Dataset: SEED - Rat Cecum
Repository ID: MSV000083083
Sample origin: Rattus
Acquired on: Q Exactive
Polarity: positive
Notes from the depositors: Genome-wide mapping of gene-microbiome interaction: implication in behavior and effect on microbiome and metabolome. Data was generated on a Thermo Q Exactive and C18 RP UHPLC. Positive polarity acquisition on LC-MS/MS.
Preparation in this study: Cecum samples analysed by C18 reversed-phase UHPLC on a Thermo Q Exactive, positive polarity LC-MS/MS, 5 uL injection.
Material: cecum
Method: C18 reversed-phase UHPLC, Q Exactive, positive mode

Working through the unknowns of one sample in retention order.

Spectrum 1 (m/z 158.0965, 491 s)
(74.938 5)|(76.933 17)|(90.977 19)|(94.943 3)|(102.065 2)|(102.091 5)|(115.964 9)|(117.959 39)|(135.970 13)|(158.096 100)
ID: Reads as inorganic or metal-containing ion. Estimated probability 0.80.

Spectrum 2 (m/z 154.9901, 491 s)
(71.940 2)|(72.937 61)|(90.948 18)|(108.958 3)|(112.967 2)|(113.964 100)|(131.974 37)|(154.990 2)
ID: Reads as inorganic or metal-containing ion. Estimated probability 0.80.

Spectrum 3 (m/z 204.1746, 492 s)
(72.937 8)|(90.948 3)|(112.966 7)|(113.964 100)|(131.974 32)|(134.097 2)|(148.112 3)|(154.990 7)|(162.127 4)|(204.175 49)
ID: Composition C14H22N+; not identified further. This ion alone may not settle the call. Much of the strong signal is not assigned to this ion.

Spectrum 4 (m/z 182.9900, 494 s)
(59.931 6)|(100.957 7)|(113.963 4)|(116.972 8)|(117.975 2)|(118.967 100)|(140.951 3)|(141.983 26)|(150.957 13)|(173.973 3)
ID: Reads as inorganic or metal-containing ion. Estimated probability 0.80.

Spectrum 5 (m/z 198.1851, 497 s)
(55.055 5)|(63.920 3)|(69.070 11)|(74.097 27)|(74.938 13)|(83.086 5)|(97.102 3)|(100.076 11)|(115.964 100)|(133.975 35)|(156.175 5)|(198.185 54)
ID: Ion C12H24NO+, likely [M+H]+ of C12H23NO; structure open.

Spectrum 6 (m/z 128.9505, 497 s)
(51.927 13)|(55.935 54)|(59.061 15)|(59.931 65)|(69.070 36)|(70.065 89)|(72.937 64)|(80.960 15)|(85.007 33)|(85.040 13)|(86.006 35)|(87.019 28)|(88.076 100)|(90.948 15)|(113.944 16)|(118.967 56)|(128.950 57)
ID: Reads as inorganic or metal-containing ion. A better scan would help confirm this. Estimated probability 0.78.

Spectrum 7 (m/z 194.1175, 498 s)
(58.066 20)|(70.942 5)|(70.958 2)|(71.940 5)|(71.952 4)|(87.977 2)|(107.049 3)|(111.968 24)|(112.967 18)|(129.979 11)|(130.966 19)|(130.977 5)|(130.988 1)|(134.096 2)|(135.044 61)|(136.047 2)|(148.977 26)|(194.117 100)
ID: Ion C11H16NO2+, likely [M]+ of C11H16NO2; structure open.

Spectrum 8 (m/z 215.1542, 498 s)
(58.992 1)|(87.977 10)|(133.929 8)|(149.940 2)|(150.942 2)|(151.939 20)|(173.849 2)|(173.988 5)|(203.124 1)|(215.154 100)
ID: Reads as inorganic or metal-containing ion. Estimated probability 0.80.

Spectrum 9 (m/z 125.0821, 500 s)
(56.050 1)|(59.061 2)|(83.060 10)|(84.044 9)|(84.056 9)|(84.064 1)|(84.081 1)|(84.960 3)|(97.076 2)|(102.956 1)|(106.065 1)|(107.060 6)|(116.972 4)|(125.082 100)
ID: Tentative composition C5H9N4+.

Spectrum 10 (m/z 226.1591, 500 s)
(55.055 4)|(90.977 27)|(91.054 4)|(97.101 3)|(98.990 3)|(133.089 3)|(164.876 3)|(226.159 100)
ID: Low-mass fragments fit 91.054 C7H7+, 55.055 C4H7+.

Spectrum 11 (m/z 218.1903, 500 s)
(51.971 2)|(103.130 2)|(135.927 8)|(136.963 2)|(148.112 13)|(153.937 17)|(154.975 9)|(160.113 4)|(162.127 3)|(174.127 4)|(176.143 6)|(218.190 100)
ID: Tentative composition C15H24N+.

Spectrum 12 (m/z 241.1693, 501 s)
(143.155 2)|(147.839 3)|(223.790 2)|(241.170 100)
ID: Tentative composition C16H21N2+. A better scan would help confirm this.

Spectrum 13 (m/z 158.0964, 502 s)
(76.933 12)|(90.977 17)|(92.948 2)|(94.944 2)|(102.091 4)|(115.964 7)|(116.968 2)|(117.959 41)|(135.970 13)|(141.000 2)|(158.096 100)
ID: Reads as inorganic or metal-containing ion. Estimated probability 0.80.

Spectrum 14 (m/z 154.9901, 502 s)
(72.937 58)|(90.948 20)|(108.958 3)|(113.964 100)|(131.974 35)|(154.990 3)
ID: Reads as inorganic or metal-containing ion. Estimated probability 0.80.

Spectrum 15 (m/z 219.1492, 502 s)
(80.070 3)|(134.096 4) C9H12N+ (C4H7NO lost)|(136.964 5)|(137.923 5)|(145.995 3)|(146.140 3)|(148.112 20) C10H14N+ (C3H5NO lost)|(154.974 14)|(155.934 3)|(160.112 9) C11H14N+ (C2H5NO lost)|(162.128 10) C11H16N+ (C2H3NO lost)|(174.127 5) C12H16N+ (CH3NO lost)|(176.144 18) C12H18N+ (HNCO lost)|(202.160 4)|(219.149 100) C13H19N2O+ (precursor)
ID: Ion C13H19N2O+, likely [M+H]+ of C13H18N2O; structure open. Estimated probability 0.84.
